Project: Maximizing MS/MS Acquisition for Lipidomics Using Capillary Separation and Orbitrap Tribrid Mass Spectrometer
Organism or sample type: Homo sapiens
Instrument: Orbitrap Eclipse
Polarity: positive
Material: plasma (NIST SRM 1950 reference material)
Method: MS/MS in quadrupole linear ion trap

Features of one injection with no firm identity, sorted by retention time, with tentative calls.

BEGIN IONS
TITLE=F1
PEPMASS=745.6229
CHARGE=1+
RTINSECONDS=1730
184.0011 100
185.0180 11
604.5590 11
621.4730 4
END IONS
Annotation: Ion formula probably C42H86N2O6P+. A better scan would help confirm this.

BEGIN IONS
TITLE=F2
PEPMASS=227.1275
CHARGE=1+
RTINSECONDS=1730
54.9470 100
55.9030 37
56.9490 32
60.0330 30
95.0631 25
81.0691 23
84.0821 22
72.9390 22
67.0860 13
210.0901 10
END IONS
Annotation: Precursor loses C6H10O4 to 81.0691. No confident formula. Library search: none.

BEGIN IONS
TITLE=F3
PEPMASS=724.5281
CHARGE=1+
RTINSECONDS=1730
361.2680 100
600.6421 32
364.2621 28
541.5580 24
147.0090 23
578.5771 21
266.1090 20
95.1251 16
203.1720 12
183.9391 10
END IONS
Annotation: Ion formula C41H75NO7P+; adduct and structure open.

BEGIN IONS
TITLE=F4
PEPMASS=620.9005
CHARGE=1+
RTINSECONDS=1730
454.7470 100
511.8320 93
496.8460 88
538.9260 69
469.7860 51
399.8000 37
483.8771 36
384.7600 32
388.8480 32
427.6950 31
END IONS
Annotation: Reads as inorganic or metal-containing ion. Estimated probability 0.65.

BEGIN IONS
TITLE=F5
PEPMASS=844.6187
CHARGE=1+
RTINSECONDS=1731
184.0621 100
785.5911 54
661.5541 49 C45H73O3+
86.0000 21 C4HNNa+
146.9900 18
264.1100 17
639.5881 12
185.1250 11
646.6190 6
664.7571 6
END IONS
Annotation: Probably PC O-40:5, C48H88NO7P, as [M+Na]+. A better scan would help confirm this. Estimated probability 0.74.

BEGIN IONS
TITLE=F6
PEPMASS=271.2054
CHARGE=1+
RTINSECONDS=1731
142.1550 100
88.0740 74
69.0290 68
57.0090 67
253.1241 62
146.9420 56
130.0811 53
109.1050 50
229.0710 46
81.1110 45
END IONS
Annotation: No confident formula. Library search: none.

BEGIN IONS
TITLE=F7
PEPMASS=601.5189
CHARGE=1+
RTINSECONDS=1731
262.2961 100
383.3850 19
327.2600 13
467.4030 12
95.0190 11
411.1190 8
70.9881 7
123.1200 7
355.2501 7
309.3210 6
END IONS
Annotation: Ion formula C39H69O4+; adduct and structure open. A better scan would help confirm this. Much of the strong signal is not assigned to this ion.

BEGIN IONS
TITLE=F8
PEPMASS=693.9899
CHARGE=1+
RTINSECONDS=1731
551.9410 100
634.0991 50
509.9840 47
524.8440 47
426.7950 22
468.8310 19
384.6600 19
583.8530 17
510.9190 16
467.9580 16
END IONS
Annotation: Reads as inorganic or metal-containing ion. Estimated probability 0.65.

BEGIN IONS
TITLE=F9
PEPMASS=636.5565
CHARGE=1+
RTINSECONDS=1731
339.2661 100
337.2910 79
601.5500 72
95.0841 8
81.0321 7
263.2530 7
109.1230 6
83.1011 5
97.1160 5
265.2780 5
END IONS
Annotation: Ion formula probably C39H74NO5+.

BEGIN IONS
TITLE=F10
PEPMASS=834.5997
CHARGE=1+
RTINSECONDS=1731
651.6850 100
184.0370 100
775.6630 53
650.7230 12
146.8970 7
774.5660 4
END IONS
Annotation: Ion formula C48H85NO8P+; adduct and structure open. A better scan would help confirm this. Much of the strong signal is not assigned to this ion.

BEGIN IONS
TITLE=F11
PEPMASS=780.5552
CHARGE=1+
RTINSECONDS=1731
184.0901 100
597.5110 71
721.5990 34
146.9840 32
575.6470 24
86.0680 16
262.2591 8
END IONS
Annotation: Ion formula C44H79NO8P+; adduct and structure open. A better scan would help confirm this.

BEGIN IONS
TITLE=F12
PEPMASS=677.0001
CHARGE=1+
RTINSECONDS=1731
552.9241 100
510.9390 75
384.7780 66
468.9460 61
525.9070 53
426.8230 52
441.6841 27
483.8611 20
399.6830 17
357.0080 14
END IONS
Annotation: Reads as inorganic or metal-containing ion. Estimated probability 0.65.

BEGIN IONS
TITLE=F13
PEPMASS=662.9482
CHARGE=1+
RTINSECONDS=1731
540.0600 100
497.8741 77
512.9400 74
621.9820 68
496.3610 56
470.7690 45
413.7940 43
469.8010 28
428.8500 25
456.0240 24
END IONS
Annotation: Reads as inorganic or metal-containing ion. Estimated probability 0.65.

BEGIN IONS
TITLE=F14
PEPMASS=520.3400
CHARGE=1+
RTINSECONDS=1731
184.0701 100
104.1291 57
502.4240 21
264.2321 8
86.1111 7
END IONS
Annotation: Ion formula probably C26H51NO7P+.

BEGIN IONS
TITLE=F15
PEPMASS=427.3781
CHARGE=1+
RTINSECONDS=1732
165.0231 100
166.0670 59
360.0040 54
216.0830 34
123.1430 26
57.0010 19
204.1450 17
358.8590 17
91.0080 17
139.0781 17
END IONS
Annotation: Ion formula C26H51O4+; adduct and structure open. A better scan would help confirm this. Much of the strong signal is not assigned to this ion.

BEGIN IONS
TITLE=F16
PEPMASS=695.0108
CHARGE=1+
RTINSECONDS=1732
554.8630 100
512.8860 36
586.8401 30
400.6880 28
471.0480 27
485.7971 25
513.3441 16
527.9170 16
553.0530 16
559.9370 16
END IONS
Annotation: Reads as inorganic or metal-containing ion. Estimated probability 0.65.

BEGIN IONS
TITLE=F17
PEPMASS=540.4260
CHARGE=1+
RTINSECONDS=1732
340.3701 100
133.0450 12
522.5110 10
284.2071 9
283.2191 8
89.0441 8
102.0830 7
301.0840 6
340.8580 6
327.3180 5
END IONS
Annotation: Ion formula probably C31H58NO6+. Estimated probability 0.65.

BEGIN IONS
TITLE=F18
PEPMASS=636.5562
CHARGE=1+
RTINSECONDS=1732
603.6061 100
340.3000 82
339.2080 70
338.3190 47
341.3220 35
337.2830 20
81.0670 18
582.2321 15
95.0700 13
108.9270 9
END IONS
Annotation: Ion formula probably C39H74NO5+.

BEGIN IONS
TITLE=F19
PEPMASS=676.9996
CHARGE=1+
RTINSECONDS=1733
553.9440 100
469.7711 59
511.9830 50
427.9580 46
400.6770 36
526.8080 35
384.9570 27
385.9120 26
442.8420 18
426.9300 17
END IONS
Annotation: Reads as inorganic or metal-containing ion. Estimated probability 0.65.

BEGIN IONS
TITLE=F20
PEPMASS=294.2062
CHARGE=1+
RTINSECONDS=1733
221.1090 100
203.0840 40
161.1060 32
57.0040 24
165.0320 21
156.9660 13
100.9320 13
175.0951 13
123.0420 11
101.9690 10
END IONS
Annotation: Ion formula probably C17H28NO3+. Much of the strong signal is not assigned to this ion.

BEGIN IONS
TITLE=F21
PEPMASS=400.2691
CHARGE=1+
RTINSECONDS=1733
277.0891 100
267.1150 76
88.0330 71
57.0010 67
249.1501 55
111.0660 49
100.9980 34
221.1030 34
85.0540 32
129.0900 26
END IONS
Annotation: Ion formula probably C21H38NO6+. Much of the strong signal is not assigned to this ion.

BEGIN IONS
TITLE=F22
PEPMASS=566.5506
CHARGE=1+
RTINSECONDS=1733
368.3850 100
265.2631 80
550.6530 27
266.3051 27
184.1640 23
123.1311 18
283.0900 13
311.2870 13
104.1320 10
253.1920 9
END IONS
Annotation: Ion formula C36H72NO3+; adduct and structure open. A better scan would help confirm this. Much of the strong signal is not assigned to this ion.

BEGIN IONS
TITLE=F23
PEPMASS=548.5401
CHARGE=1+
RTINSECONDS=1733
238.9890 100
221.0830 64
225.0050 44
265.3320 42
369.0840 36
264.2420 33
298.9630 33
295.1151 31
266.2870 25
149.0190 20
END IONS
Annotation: Ion formula C36H70NO2+; adduct and structure open. A better scan would help confirm this. Much of the strong signal is not assigned to this ion.

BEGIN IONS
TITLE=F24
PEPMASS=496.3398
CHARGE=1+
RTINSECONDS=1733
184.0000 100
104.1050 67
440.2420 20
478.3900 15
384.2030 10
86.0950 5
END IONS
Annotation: Ion formula probably C24H51NO7P+.

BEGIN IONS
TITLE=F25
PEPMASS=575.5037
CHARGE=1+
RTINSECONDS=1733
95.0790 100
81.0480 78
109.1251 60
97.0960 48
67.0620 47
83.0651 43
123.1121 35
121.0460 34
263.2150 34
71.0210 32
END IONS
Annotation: Ion formula C37H67O4+; adduct and structure open. A better scan would help confirm this.

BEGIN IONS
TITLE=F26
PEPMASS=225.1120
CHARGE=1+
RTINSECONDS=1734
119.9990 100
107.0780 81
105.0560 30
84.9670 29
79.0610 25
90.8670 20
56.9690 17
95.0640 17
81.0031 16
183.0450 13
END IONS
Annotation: Ion formula C12H17O4+; adduct and structure open. A better scan would help confirm this. Much of the strong signal is not assigned to this ion.

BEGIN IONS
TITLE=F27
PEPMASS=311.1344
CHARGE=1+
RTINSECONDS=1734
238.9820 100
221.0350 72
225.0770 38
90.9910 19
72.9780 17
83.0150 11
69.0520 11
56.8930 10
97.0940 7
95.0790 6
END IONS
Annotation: Reads as siloxane background ion. A better scan would help confirm this. Estimated probability 0.93.

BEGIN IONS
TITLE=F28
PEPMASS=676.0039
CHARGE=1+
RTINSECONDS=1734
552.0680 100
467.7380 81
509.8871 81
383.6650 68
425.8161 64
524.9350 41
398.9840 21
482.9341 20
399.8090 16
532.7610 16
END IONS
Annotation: Reads as inorganic or metal-containing ion. Estimated probability 0.65.

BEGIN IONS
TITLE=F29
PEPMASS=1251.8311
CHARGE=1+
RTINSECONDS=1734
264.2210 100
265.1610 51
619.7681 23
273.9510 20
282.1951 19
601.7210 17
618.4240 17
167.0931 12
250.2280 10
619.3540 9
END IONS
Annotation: Ion formula probably C64H119N2O21+. A better scan would help confirm this.

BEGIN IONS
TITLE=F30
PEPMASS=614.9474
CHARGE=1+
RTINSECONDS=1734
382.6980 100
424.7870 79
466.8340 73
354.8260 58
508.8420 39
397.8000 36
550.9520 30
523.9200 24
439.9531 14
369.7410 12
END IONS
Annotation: Reads as inorganic or metal-containing ion. Estimated probability 0.65.
